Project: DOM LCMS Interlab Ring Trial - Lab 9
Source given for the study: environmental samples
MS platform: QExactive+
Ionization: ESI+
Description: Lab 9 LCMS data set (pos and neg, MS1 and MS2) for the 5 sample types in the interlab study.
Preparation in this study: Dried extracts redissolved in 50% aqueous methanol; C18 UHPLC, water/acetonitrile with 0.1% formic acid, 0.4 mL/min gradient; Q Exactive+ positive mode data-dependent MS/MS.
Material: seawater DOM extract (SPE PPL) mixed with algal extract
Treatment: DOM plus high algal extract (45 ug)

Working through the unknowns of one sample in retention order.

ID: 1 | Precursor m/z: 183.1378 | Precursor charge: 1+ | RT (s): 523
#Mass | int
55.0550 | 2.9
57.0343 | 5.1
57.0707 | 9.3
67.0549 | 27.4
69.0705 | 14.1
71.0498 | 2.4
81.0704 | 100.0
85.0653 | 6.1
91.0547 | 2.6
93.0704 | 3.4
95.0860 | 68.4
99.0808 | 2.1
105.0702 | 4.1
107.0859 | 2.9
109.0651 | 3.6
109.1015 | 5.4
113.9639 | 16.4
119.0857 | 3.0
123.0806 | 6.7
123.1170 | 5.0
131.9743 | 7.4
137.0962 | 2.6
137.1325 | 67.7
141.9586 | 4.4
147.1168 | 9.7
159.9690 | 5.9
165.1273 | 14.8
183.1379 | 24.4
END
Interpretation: C11H19O2+; most likely C11H18O2 as [M+H]+. No structure assigned.
Peaks:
  183.1379 precursor
  165.1273 C11H17O+ (loss of H2O)
  147.1168 C11H15+ (loss of 2 H2O)
  137.1325 C10H17+ (loss of CH2O2)
  123.1170 C9H15+ (loss of C2H4O2)
  123.0806 C8H11O+ (loss of C3H8O)
  109.1015 C8H13+ (loss of C3H6O2)
  105.0702 C8H9+ (loss of C3H10O2)
  95.0860 C7H11+ (loss of C4H8O2)
  85.0653 C5H9O+ (loss of C6H10O)
  81.0704 C6H9+
  69.0705 C5H9+
  67.0549 C5H7+
  57.0707 C4H9+
  57.0343 C3H5O+

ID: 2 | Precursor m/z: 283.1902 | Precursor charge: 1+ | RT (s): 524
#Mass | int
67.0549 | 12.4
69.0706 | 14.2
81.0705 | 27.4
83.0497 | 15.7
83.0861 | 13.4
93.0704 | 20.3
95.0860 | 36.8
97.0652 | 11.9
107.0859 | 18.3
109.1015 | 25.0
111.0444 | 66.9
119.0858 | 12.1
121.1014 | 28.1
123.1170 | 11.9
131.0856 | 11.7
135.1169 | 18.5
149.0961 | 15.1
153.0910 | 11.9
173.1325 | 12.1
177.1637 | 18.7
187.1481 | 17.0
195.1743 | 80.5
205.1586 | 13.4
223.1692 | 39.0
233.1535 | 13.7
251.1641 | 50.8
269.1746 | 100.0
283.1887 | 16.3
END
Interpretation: C16H27O4+; most likely C16H26O4 as [M+H]+. No structure assigned.
Peaks:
  283.1887 precursor
  269.1746 C15H25O4+ (loss of CH2)
  251.1641 C15H23O3+ (loss of CH4O)
  233.1535 C15H21O2+ (loss of CH6O2)
  223.1692 C14H23O2+ (loss of C2H4O2)
  205.1586 C14H21O+ (loss of C2H6O3)
  195.1743 C13H23O+ (loss of C3H4O3)
  187.1481 C14H19+ (loss of C2H8O4)
  177.1637 C13H21+
  173.1325 C13H17+
  153.0910 C9H13O2+
  149.0961 C10H13O+
  135.1169 C10H15+
  131.0856 C10H11+
  123.1170 C9H15+
  121.1014 C9H13+
  119.0858 C9H11+
  111.0444 C6H7O2+
  109.1015 C8H13+
  107.0859 C8H11+
  97.0652 C6H9O+
  95.0860 C7H11+
  93.0704 C7H9+
  83.0861 C6H11+
  83.0497 C5H7O+
  81.0705 C6H9+
  69.0706 C5H9+
  67.0549 C5H7+

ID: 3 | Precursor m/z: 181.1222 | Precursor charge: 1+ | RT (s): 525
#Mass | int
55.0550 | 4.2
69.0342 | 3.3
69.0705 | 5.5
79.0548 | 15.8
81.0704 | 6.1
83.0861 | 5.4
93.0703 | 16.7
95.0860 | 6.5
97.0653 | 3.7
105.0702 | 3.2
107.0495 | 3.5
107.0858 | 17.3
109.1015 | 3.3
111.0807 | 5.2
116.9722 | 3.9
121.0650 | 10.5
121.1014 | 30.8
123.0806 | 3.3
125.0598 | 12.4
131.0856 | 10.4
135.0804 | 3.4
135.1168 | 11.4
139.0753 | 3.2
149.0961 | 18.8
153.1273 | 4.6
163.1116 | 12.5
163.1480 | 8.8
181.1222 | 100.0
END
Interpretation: C11H17O2+; most likely C11H16O2 as [M+H]+. No structure assigned.
Peaks:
  181.1222 precursor
  163.1116 C11H15O+ (loss of H2O)
  153.1273 C10H17O+ (loss of CO)
  149.0961 C10H13O+ (loss of CH4O)
  139.0753 C8H11O2+ (loss of C3H6)
  135.1168 C10H15+ (loss of CH2O2)
  135.0804 C9H11O+ (loss of C2H6O)
  131.0856 C10H11+ (loss of CH6O2)
  125.0598 C7H9O2+ (loss of C4H8)
  123.0806 C8H11O+ (loss of C3H6O)
  121.1014 C9H13+ (loss of C2H4O2)
  121.0650 C8H9O+ (loss of C3H8O)
  111.0807 C7H11O+ (loss of C4H6O)
  109.1015 C8H13+ (loss of C3H4O2)
  107.0858 C8H11+ (loss of C3H6O2)
  107.0495 C7H7O+ (loss of C4H10O)
  105.0702 C8H9+ (loss of C3H8O2)
  97.0653 C6H9O+ (loss of C5H8O)
  95.0860 C7H11+ (loss of C4H6O2)
  93.0703 C7H9+ (loss of C4H8O2)
  83.0861 C6H11+ (loss of C5H6O2)
  81.0704 C6H9+
  79.0548 C6H7+
  69.0705 C5H9+
  69.0342 C4H5O+
  55.0550 C4H7+

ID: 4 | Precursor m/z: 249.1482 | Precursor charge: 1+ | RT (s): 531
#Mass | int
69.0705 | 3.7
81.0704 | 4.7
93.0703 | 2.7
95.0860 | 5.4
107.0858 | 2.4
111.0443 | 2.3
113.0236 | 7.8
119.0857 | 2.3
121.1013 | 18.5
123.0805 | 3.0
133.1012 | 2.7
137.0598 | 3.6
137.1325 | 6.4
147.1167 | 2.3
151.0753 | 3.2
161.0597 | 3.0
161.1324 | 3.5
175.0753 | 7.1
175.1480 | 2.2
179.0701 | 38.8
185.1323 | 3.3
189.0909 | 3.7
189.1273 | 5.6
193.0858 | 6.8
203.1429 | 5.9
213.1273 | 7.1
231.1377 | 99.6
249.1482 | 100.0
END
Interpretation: C15H21O3+; most likely C15H20O3 as [M+H]+. No structure assigned.
Peaks:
  249.1482 precursor
  231.1377 C15H19O2+ (loss of H2O)
  213.1273 C15H17O+ (loss of 2 H2O)
  203.1429 C14H19O+ (loss of CH2O2)
  193.0858 C11H13O3+ (loss of C4H8)
  189.1273 C13H17O+ (loss of C2H4O2)
  179.0701 C10H11O3+ (loss of C5H10)
  175.0753 C11H11O2+ (loss of C4H10O)
  137.1325 C10H17+
  121.1013 C9H13+
  113.0236 C5H5O3+
  95.0860 C7H11+
  81.0704 C6H9+

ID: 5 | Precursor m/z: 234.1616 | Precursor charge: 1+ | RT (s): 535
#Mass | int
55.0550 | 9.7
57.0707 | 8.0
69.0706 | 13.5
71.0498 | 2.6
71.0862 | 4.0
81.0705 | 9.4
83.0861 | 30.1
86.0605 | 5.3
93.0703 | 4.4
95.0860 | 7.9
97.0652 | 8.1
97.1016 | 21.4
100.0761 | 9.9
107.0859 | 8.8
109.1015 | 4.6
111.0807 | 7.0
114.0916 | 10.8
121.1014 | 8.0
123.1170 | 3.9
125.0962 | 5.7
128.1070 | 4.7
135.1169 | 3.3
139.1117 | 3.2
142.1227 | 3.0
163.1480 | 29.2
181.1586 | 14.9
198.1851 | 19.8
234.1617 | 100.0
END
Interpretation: Tentatively 12-chlorododecanamide, NC(=O)CCCCCCCCCCCCl or a related isomer (C12H24ClNO, [M+H]+).
Peaks:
  234.1617 precursor
  198.1851 C12H24NO+ (loss of HCl)
  142.1227 C8H16NO+ (loss of C4H9Cl)
  128.1070 C7H14NO+
  125.0962 C8H13O+
  123.1170 C9H15+
  121.1014 C9H13+
  114.0916 C6H12NO+
  111.0807 C7H11O+
  109.1015 C8H13+
  107.0859 C8H11+
  100.0761 C5H10NO+
  97.1016 C7H13+
  97.0652 C6H9O+
  95.0860 C7H11+
  93.0703 C7H9+
  86.0605 C4H8NO+
  83.0861 C6H11+
  81.0705 C6H9+
  71.0862 C5H11+
  71.0498 C4H7O+
  69.0706 C5H9+
  57.0707 C4H9+
  55.0550 C4H7+
Candidates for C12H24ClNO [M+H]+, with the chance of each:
  12-chlorododecanamide, NC(=O)CCCCCCCCCCCCl 0.67
  not listed 0.33

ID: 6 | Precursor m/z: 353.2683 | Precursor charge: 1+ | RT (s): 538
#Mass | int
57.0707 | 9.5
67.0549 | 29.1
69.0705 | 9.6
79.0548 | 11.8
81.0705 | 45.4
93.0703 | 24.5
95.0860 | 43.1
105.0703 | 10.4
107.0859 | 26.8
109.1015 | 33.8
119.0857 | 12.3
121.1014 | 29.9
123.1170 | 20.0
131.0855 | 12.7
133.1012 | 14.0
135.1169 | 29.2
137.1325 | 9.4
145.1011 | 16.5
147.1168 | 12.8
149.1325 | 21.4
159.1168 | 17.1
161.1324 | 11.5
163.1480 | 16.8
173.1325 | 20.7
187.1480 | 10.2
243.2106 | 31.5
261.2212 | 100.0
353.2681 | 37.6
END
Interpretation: A weak lead: MG 18:3, C21H36O4, [M+H]+.
Peaks:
  353.2681 precursor
  261.2212 C18H29O+ (loss of C3H8O3)
  243.2106 C18H27+
  187.1480 C14H19+
  173.1325 C13H17+
  163.1480 C12H19+
  161.1324 C12H17+
  159.1168 C12H15+
  149.1325 C11H17+
  147.1168 C11H15+
  145.1011 C11H13+
  137.1325 C10H17+
  135.1169 C10H15+
  133.1012 C10H13+
  131.0855 C10H11+
  123.1170 C9H15+
  121.1014 C9H13+
  119.0857 C9H11+
  109.1015 C8H13+
  107.0859 C8H11+
  105.0703 C8H9+
  95.0860 C7H11+
  93.0703 C7H9+
  81.0705 C6H9+
  79.0548 C6H7+
  69.0705 C5H9+
  67.0549 C5H7+
  57.0707 C4H9+

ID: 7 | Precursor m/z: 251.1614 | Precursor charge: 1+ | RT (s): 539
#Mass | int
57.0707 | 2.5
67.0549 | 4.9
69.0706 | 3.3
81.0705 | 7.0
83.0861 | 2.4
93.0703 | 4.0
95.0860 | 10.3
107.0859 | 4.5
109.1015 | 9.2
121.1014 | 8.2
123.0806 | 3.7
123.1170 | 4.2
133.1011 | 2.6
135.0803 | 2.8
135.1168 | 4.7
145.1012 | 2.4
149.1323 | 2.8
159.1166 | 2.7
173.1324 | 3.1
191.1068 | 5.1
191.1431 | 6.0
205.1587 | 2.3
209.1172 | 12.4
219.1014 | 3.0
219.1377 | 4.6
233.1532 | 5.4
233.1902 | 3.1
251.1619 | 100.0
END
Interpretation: C13H24NaO3+; most likely C13H24O3 as [M+Na]+. No structure assigned. Another ion of the same compound would help confirm this.
Peaks:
  251.1619 precursor
  191.1431 C13H19O+ (loss of H5NaO2)
  173.1324 C13H17+ (loss of H7NaO3)
  159.1166 C12H15+ (loss of CH9NaO3)
  149.1323 C11H17+
  145.1012 C11H13+
  135.1168 C10H15+
  135.0803 C9H11O+
  133.1011 C10H13+
  123.1170 C9H15+
  123.0806 C8H11O+
  121.1014 C9H13+
  109.1015 C8H13+
  107.0859 C8H11+
  95.0860 C7H11+
  93.0703 C7H9+
  83.0861 C6H11+
  81.0705 C6H9+
  69.0706 C5H9+
  67.0549 C5H7+
  57.0707 C4H9+

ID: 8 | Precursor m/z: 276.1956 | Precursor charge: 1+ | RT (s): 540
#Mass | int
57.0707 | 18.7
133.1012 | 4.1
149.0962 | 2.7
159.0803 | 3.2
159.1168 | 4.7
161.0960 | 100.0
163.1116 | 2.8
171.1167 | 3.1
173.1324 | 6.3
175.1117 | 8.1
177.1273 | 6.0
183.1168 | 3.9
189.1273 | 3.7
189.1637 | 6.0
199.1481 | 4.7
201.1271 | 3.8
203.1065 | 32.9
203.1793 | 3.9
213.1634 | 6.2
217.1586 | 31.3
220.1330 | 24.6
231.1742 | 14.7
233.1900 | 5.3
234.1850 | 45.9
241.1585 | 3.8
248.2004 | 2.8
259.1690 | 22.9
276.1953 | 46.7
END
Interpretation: C17H26NO2+; most likely C17H25NO2 as [M+H]+. No structure assigned.
Peaks:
  276.1953 precursor
  259.1690 C17H23O2+ (loss of NH3)
  234.1850 C15H24NO+ (loss of C2H2O)
  233.1900 C16H25O+ (loss of HNCO)
  231.1742 C16H23O+ (loss of CH3NO)
  220.1330 C13H18NO2+ (loss of C4H8)
  217.1586 C15H21O+ (loss of C2H5NO)
  213.1634 C16H21+ (loss of CH5NO2)
  203.1065 C13H15O2+ (loss of C4H11N)
  199.1481 C15H19+ (loss of C2H7NO2)
  189.1637 C14H21+ (loss of C3H5NO2)
  177.1273 C12H17O+ (loss of C5H9NO)
  175.1117 C12H15O+
  173.1324 C13H17+
  161.0960 C11H13O+
  159.1168 C12H15+
  133.1012 C10H13+
  57.0707 C4H9+

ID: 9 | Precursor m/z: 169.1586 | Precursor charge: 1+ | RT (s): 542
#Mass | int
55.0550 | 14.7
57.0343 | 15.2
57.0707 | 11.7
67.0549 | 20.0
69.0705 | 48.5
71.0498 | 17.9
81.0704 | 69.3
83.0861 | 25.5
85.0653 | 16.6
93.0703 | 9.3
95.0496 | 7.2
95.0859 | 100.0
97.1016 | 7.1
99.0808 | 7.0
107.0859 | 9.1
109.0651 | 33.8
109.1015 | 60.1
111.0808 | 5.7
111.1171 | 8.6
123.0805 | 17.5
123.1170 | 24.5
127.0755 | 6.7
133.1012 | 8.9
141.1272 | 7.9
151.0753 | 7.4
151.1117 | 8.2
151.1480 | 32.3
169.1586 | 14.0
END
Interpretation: C11H21O+; most likely C11H20O as [M+H]+. No structure assigned.
Peaks:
  169.1586 precursor
  151.1480 C11H19+ (loss of H2O)
  141.1272 C9H17O+ (loss of C2H4)
  123.1170 C9H15+ (loss of C2H6O)
  111.1171 C8H15+ (loss of C3H6O)
  111.0808 C7H11O+ (loss of C4H10)
  109.1015 C8H13+ (loss of C3H8O)
  107.0859 C8H11+ (loss of C3H10O)
  99.0808 C6H11O+ (loss of C5H10)
  97.1016 C7H13+ (loss of C4H8O)
  95.0859 C7H11+ (loss of C4H10O)
  85.0653 C5H9O+ (loss of C6H12)
  83.0861 C6H11+ (loss of C5H10O)
  81.0704 C6H9+ (loss of C5H12O)
  71.0498 C4H7O+ (loss of C7H14)
  69.0705 C5H9+
  67.0549 C5H7+
  57.0707 C4H9+
  57.0343 C3H5O+
  55.0550 C4H7+
Candidates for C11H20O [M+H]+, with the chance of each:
  4,8-Dimethylnona-3,7-dien-2-ol, CC(C)=CCCC(C)=CC(C)O 0.09
  5,7-dimethylnon-5-en-2-one, CCC(C)C=C(C)CCC(C)=O 0.07
  6,8-dimethylnon-5-en-2-one, CC(=O)CCC=C(C)CC(C)C 0.06
  5-methyldec-5-en-2-one, CCCCC=C(C)CCC(C)=O 0.06
  not listed 0.72

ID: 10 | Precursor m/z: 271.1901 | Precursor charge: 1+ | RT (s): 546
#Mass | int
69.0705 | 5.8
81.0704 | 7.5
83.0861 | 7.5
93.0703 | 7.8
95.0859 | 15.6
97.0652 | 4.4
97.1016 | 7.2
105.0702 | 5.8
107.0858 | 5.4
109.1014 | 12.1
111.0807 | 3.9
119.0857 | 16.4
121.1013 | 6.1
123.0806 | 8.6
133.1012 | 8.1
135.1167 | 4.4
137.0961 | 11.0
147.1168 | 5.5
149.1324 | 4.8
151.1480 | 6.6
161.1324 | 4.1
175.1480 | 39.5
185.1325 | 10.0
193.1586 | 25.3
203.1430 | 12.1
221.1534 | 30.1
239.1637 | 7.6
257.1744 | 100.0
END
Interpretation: A weak lead: FA 14:2;O2 methyl ester, C15H26O4, [M+H]+.
Peaks:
  257.1744 C14H25O4+ (loss of CH2)
  221.1534 C14H21O2+ (loss of CH6O2)
  203.1430 C14H19O+ (loss of CH8O3)
  193.1586 C13H21O+ (loss of C2H6O3)
  185.1325 C14H17+ (loss of CH10O4)
  175.1480 C13H19+ (loss of C2H8O4)
  161.1324 C12H17+
  151.1480 C11H19+
  149.1324 C11H17+
  147.1168 C11H15+
  137.0961 C9H13O+
  135.1167 C10H15+
  133.1012 C10H13+
  123.0806 C8H11O+
  121.1013 C9H13+
  119.0857 C9H11+
  109.1014 C8H13+
  107.0858 C8H11+
  105.0702 C8H9+
  97.1016 C7H13+
  97.0652 C6H9O+
  95.0859 C7H11+
  93.0703 C7H9+
  83.0861 C6H11+
  81.0704 C6H9+
  69.0705 C5H9+

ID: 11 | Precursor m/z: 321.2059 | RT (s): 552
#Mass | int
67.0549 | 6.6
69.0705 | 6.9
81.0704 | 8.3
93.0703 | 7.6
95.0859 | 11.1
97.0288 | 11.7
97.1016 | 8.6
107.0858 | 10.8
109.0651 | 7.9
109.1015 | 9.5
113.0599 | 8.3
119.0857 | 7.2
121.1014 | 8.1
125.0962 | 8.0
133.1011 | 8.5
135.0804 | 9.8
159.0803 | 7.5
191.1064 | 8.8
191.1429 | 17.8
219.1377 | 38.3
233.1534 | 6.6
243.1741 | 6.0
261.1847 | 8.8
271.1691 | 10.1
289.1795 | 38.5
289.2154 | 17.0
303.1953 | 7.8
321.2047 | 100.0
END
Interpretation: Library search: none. No confident formula. Neutral losses: H2O to 303.1953, CH4O to 289.1795, C2H4O2 to 261.1847. By mass alone: 135.0804 C9H11O+, 133.1011 C10H13+, 125.0962 C8H13O+, 121.1014 C9H13+, 119.0857 C9H11+, 113.0599 C6H9O2+, 109.1015 C8H13+, 109.0651 C7H9O+, 107.0858 C8H11+, 97.1016 C7H13+, 97.0288 C5H5O2+, 95.0859 C7H11+, 93.0703 C7H9+, 81.0704 C6H9+.

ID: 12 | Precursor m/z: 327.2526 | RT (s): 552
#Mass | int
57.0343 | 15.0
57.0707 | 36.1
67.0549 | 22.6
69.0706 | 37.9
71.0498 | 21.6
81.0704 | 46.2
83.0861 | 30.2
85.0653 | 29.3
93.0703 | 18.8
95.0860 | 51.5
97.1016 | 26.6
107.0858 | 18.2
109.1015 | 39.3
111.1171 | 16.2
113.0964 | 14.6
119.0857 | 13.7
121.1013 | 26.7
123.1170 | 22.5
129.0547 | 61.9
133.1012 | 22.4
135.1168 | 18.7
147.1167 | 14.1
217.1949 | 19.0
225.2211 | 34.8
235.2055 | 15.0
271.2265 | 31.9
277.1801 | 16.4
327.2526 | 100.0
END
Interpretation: A weak lead: MG 16:2, C19H34O4, [M+H]+.
Peaks:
  327.2526 precursor
  271.2265 C16H31O3+ (loss of C3H4O)
  235.2055 C16H27O+ (loss of C3H8O3)
  225.2211 C15H29O+
  217.1949 C16H25+
  147.1167 C11H15+
  135.1168 C10H15+
  133.1012 C10H13+
  129.0547 C6H9O3+
  123.1170 C9H15+
  121.1013 C9H13+
  119.0857 C9H11+
  113.0964 C7H13O+
  111.1171 C8H15+
  109.1015 C8H13+
  107.0858 C8H11+
  97.1016 C7H13+
  95.0860 C7H11+
  93.0703 C7H9+
  85.0653 C5H9O+
  83.0861 C6H11+
  81.0704 C6H9+
  71.0498 C4H7O+
  69.0706 C5H9+
  67.0549 C5H7+
  57.0707 C4H9+
  57.0343 C3H5O+

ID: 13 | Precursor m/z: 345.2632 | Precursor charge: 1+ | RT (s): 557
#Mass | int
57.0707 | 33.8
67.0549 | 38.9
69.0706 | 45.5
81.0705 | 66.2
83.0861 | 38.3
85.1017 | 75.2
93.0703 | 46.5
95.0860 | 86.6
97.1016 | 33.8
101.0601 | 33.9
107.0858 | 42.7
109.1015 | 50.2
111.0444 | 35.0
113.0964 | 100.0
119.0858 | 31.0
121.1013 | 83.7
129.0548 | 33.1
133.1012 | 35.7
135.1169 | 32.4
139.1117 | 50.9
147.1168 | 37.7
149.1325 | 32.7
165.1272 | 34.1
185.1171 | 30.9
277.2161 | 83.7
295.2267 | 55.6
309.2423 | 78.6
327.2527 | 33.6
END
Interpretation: A weak lead: FA 18:1;O3 methyl ester, C19H36O5, [M+H]+.
Peaks:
  309.2423 C19H33O3+ (loss of 2 H2O)
  295.2267 C18H31O3+ (loss of CH6O2)
  277.2161 C18H29O2+ (loss of CH8O3)
  185.1171 C10H17O3+
  165.1272 C11H17O+
  149.1325 C11H17+
  147.1168 C11H15+
  139.1117 C9H15O+
  135.1169 C10H15+
  133.1012 C10H13+
  129.0548 C6H9O3+
  121.1013 C9H13+
  119.0858 C9H11+
  113.0964 C7H13O+
  111.0444 C6H7O2+
  109.1015 C8H13+
  107.0858 C8H11+
  101.0601 C5H9O2+
  97.1016 C7H13+
  95.0860 C7H11+
  93.0703 C7H9+
  85.1017 C6H13+
  83.0861 C6H11+
  81.0705 C6H9+
  69.0706 C5H9+
  67.0549 C5H7+
  57.0707 C4H9+

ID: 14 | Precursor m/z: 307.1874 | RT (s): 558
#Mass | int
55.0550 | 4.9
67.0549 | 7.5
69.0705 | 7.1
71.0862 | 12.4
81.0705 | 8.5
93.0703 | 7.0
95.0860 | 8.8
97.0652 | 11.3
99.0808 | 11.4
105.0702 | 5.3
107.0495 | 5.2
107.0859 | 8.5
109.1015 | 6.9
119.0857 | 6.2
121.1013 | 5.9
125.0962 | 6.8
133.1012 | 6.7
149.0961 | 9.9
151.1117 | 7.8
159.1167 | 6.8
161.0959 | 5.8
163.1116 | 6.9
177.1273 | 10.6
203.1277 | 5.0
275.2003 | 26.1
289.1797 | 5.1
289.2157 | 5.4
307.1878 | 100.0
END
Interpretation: C16H28NaO4+; most likely C16H28O4 as [M+Na]+. No structure assigned. Another ion of the same compound would help confirm this.
Peaks:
  307.1878 precursor
  203.1277 C10H19O4+
  177.1273 C12H17O+
  163.1116 C11H15O+
  161.0959 C11H13O+
  159.1167 C12H15+
  151.1117 C10H15O+
  149.0961 C10H13O+
  133.1012 C10H13+
  125.0962 C8H13O+
  121.1013 C9H13+
  119.0857 C9H11+
  109.1015 C8H13+
  107.0859 C8H11+
  107.0495 C7H7O+
  105.0702 C8H9+
  99.0808 C6H11O+
  97.0652 C6H9O+
  95.0860 C7H11+
  93.0703 C7H9+
  81.0705 C6H9+
  71.0862 C5H11+
  69.0705 C5H9+
  67.0549 C5H7+
  55.0550 C4H7+

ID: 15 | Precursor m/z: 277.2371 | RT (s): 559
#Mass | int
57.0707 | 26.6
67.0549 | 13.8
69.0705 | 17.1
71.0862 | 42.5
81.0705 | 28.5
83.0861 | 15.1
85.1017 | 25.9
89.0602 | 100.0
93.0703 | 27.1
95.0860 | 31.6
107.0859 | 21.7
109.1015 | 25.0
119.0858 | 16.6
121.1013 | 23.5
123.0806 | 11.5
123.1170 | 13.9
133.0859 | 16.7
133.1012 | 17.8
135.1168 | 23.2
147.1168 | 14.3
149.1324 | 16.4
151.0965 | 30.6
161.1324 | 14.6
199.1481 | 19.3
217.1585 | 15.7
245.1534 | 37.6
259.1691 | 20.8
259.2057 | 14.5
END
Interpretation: Tentatively 2-[2-(2-nonoxyethoxy)ethoxy]ethanol, CCCCCCCCCOCCOCCOCCO (C15H32O4, [M+H]+). Likely class: Organooxygen compounds.
Peaks:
  161.1324 C12H17+
  151.0965 C6H15O4+
  149.1324 C11H17+
  147.1168 C11H15+
  135.1168 C10H15+
  133.1012 C10H13+
  123.1170 C9H15+
  123.0806 C8H11O+
  121.1013 C9H13+
  119.0858 C9H11+
  109.1015 C8H13+
  107.0859 C8H11+
  95.0860 C7H11+
  93.0703 C7H9+
  85.1017 C6H13+
  83.0861 C6H11+
  81.0705 C6H9+
  71.0862 C5H11+
  69.0705 C5H9+
  67.0549 C5H7+
  57.0707 C4H9+
Candidates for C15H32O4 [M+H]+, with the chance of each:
  2-[2-(2-nonoxyethoxy)ethoxy]ethanol, CCCCCCCCCOCCOCCOCCO 0.56
  not listed 0.44
